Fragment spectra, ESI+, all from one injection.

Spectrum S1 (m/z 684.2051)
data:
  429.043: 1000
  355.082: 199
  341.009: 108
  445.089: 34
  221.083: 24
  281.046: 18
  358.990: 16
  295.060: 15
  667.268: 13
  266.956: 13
Reads as siloxane background ion. This scan alone may not settle the call. RT = 1293 s

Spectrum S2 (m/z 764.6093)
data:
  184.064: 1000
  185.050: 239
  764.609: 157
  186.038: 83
Best ion formula, uncertain: C42H85NO8P+. The selected precursor is its M+2 isotope peak. RT = 1305 s

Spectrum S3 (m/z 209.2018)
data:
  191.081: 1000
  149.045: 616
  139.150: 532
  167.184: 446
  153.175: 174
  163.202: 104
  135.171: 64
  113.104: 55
The ion is C13H25N2+. This scan alone may not settle the call. RT = 1309 s

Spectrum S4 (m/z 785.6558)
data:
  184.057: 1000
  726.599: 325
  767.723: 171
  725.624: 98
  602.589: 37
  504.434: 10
Best ion formula, uncertain: C45H90N2O6P+. Some main peaks are unassigned, so the spectrum may be mixed. RT = 1311 s

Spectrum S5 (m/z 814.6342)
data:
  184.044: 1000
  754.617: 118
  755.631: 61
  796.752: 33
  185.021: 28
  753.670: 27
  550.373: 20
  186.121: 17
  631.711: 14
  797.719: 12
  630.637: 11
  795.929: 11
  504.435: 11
Ion C46H89NO8P+, likely [M+H]+ of C46H88NO8P; structure open. Likely class: Glycerophospholipids. This scan alone may not settle the call. RT = 1316 s.
Peaks:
  754.617 = C44H85NO6P+

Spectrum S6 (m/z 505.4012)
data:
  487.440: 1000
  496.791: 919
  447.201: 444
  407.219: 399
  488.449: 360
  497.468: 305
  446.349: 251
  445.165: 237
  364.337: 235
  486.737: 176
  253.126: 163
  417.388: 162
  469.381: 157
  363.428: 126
Best ion formula, uncertain: C30H53N2O4+. This scan alone may not settle the call. RT = 1326 s

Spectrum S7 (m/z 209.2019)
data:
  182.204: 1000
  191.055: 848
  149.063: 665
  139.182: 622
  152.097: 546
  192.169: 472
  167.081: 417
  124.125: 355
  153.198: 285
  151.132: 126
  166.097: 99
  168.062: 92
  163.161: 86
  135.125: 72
The ion is C13H25N2+. This scan alone may not settle the call. RT = 1331 s

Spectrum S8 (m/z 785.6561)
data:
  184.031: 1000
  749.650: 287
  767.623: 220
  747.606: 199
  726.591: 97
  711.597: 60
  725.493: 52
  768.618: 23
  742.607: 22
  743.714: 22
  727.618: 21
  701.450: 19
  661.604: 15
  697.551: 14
Best ion formula, uncertain: C45H90N2O6P+. RT = 1337 s.
Peaks:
  767.623 = C45H86NO6P+•

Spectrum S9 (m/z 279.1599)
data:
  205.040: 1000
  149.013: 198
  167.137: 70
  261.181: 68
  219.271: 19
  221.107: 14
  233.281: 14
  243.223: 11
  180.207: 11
The ion is C16H23O4+. This scan alone may not settle the call. Some main peaks are unassigned, so the spectrum may be mixed. RT = 1339 s

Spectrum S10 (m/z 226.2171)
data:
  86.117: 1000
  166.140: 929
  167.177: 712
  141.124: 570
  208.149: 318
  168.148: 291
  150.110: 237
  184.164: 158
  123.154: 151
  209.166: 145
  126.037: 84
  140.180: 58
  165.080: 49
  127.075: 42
Best ion formula, uncertain: C14H28NO+. This scan alone may not settle the call. RT = 1344 s

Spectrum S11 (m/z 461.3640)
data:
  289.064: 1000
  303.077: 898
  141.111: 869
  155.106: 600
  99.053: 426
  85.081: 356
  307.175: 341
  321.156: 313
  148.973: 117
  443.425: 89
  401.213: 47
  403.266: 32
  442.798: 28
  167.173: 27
The ion is C29H49O4+. This scan alone may not settle the call. Some main peaks are unassigned, so the spectrum may be mixed. RT = 1345 s

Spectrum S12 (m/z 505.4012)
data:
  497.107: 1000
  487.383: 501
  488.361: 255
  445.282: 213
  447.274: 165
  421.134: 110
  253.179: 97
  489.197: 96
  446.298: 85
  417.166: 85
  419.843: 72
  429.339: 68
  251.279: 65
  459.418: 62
Best ion formula, uncertain: C30H53N2O4+. This scan alone may not settle the call. RT = 1352 s

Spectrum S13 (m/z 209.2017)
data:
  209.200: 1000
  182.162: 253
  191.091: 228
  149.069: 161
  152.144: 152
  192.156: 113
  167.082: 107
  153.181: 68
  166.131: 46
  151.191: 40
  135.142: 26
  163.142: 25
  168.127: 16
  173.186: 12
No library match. No confident formula. Low-mass fragments fit 152.144 C10H18N+. RT = 1353 s

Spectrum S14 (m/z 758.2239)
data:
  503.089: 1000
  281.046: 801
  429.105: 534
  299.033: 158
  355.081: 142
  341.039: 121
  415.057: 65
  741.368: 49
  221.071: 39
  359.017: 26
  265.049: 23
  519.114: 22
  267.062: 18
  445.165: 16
Reads as siloxane background ion. This scan alone may not settle the call. RT = 1356 s

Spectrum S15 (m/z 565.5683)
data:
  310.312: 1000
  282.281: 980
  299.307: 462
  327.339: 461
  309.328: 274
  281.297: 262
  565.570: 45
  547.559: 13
[M+H]+ of C36H72N2O2; probably N-[2-(hexadecanoylamino)ethyl]octadecanamide, CCCCCCCCCCCCCCCCCC(=O)NCCNC(=O)CCCCCCCCCCCCCCC or a near isomer. RT = 1359 s.
Peaks:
  565.570 = precursor
  327.339 = C20H43N2O+
  310.312 = C20H40NO+
  309.328 = C20H41N2+
  299.307 = C18H39N2O+
  282.281 = C18H36NO+
  281.297 = C18H37N2+
Chance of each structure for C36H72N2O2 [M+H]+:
  N-[2-(hexadecanoylamino)ethyl]octadecanamide, CCCCCCCCCCCCCCCCCC(=O)NCCNC(=O)CCCCCCCCCCCCCCC: 0.73
  other: 0.27

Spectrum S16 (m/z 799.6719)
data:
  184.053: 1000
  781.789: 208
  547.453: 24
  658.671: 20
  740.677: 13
Ion C46H92N2O6P+, likely [M+H]+ of C46H91N2O6P; structure open. This scan alone may not settle the call. RT = 1364 s

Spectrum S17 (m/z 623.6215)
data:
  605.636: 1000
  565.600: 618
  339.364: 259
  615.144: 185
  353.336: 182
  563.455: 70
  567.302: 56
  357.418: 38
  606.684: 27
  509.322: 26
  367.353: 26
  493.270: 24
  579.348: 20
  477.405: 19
Reads as inorganic or metal-containing ion. This scan alone may not settle the call. RT = 1365 s

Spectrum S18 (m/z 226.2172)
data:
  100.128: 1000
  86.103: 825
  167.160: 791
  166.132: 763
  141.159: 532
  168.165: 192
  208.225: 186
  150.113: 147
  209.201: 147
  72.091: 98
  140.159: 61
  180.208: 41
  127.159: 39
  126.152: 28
Best ion formula, uncertain: C14H28NO+. This scan alone may not settle the call. RT = 1369 s

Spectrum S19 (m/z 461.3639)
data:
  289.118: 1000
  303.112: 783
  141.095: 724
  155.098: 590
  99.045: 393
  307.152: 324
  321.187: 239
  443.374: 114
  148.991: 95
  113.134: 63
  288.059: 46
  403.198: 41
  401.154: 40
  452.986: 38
Best ion formula, uncertain: C29H49O4+. This scan alone may not settle the call. Some main peaks are unassigned, so the spectrum may be mixed. RT = 1370 s

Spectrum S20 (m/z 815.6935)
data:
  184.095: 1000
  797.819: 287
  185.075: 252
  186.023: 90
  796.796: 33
Best ion formula, uncertain: C47H94N2O6P+. The selected precursor is its M+2 isotope peak. RT = 1382 s

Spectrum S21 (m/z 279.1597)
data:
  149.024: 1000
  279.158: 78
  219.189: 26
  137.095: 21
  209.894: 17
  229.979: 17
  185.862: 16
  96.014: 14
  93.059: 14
Tentatively Dibutyl phthalate, CCCCOC(=O)c1ccccc1C(=O)OCCCC or a related isomer (C16H22O4, [M+H]+). Likely class: Benzene and substituted derivatives. RT = 1385 s.
Peaks:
  279.158 = precursor
  149.024 = C8H5O3+
Chance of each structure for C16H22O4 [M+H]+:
  Dibutyl phthalate, CCCCOC(=O)c1ccccc1C(=O)OCCCC: 0.52
  Diisobutyl phthalate, CC(C)COC(=O)c1ccccc1C(=O)OCC(C)C: 0.06
  Octyl hydrogen phthalate, CCCCCCCCOC(=O)c1ccccc1C(=O)O: 0.05
  other: 0.37

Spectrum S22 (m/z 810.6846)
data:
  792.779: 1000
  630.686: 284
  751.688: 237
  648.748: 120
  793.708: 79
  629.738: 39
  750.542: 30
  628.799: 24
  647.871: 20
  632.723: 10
Best ion formula, uncertain: C48H92NO8+. This scan alone may not settle the call. Some main peaks are unassigned, so the spectrum may be mixed. RT = 1397 s

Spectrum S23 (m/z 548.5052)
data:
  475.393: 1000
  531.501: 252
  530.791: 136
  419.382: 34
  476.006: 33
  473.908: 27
Best ion formula, uncertain: C35H66NO3+. This scan alone may not settle the call. Some main peaks are unassigned, so the spectrum may be mixed. RT = 1400 s

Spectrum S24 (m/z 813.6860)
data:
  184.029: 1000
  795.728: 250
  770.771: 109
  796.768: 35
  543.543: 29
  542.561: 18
Probably SM 42:2;O2, C47H93N2O6P, as [M+H]+. This scan alone may not settle the call. RT = 1400 s.
Peaks:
  184.029 = C8H9O3P+•

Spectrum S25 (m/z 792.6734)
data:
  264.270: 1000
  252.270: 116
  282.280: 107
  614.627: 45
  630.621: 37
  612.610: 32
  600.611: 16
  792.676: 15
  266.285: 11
Probably HexCer 42:2;O2, C48H91NO8, as [M+H-H2O]+. RT = 1400 s.
Peaks:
  792.676 = precursor
  614.627 = C42H80NO+
  282.280 = C18H36NO+
  264.270 = C18H34N+
  252.270 = C17H34N+

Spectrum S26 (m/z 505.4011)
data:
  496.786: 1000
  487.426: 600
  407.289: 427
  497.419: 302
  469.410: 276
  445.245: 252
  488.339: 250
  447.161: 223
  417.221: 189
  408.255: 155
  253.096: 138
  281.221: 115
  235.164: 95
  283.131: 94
Best ion formula, uncertain: C30H53N2O4+. This scan alone may not settle the call. RT = 1404 s

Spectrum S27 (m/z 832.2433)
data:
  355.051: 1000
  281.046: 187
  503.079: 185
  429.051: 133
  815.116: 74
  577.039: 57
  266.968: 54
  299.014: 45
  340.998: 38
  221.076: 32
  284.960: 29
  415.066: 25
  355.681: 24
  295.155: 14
Reads as siloxane background ion. This scan alone may not settle the call. RT = 1406 s

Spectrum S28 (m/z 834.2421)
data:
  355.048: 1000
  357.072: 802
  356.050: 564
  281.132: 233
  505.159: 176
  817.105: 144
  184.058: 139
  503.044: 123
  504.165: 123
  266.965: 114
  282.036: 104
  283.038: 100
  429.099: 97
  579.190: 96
Reads as siloxane background ion. This scan alone may not settle the call. RT = 1407 s

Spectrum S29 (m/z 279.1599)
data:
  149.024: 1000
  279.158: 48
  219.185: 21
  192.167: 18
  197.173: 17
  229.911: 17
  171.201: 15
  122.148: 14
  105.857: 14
Ion C16H23O4+, likely [M+H]+ of C16H22O4; structure open. Likely class: Benzene and substituted derivatives. RT = 1416 s.
Peaks:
  279.158 = precursor
  149.024 = C8H5O3+
Chance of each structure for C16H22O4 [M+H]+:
  Diisobutyl phthalate, CC(C)COC(=O)c1ccccc1C(=O)OCC(C)C: 0.30
  Dibutyl phthalate, CCCCOC(=O)c1ccccc1C(=O)OCCCC: 0.07
  Octyl hydrogen phthalate, CCCCCCCCOC(=O)c1ccccc1C(=O)O: 0.07
  2-Methyl butyl propyl phthalate, CCCOC(=O)c1ccccc1C(=O)OCC(C)CC: 0.03
  other: 0.53

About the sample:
Organism or sample type: Homo sapiens
Mass spectrometer: LTQ Velos ETD
Material: cerebrospinal fluid
Clinical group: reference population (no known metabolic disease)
Method: lipidomics LC-MS/MS positive mode
Project: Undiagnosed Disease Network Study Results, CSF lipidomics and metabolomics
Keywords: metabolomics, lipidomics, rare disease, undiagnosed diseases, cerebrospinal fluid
